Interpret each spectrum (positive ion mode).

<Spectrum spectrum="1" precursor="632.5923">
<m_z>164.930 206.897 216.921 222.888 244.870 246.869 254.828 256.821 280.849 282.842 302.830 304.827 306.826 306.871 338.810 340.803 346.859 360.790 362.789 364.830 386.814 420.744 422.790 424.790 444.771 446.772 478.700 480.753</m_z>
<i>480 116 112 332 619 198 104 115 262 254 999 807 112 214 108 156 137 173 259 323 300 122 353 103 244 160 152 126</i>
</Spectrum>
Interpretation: Likely inorganic or metal-containing ion. Confidence 0.80. Retention 16 s.

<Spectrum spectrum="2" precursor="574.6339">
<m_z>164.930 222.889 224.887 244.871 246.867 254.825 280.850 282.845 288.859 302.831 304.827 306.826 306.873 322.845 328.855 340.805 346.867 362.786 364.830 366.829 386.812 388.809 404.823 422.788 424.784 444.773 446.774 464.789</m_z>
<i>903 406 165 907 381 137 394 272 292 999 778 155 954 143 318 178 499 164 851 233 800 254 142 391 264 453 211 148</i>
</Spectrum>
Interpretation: Likely inorganic or metal-containing ion. Confidence 0.80. Retention 16 s.

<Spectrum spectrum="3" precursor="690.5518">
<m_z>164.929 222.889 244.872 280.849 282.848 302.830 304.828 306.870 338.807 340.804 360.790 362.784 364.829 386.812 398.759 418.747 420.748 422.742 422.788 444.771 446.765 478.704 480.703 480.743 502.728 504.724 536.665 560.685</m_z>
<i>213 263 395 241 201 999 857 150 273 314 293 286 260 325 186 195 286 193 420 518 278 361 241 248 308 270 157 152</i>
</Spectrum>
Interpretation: Likely inorganic or metal-containing ion. Confidence 0.80. Retention 16 s.

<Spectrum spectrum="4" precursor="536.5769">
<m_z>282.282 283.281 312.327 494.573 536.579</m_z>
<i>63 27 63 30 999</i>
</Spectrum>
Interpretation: Composition C36H74NO+; not identified further. Retention 569 s.

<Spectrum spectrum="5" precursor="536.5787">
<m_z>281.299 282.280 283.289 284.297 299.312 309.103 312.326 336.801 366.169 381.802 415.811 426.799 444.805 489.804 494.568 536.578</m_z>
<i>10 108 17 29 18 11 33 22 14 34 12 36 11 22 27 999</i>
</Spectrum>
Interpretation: Tentative composition C36H74NO+. This spectrum alone may not be enough to confirm it. Retention 594 s.

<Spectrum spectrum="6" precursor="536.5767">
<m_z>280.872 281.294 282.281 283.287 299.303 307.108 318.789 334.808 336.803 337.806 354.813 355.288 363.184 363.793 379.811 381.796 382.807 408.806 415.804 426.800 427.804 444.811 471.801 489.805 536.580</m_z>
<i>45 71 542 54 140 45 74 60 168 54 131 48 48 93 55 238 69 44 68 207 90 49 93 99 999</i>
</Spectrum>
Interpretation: Likely inorganic or metal-containing ion. Confidence 0.80. Retention 628 s.

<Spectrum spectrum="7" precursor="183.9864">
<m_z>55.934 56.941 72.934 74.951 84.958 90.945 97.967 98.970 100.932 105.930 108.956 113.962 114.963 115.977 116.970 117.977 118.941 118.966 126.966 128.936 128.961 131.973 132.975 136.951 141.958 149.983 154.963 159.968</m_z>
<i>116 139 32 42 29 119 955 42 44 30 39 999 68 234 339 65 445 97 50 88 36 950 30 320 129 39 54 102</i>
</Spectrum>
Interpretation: Likely inorganic or metal-containing ion. Confidence 0.80. Retention 750 s.

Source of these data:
Source: Leptospira
MS platform: maXis
Study design: Three Leptospira strains were grown in two media, a minimal medium and a medium with vitamin B12, to compare their metabolite profiles. Blanks and standard mixes were run alongside the cultures.
Method: C18 LC-MS/MS positive mode, maXis
Medium: minimal medium
Strain: V10
Study: Leptospira-media-test
Accession: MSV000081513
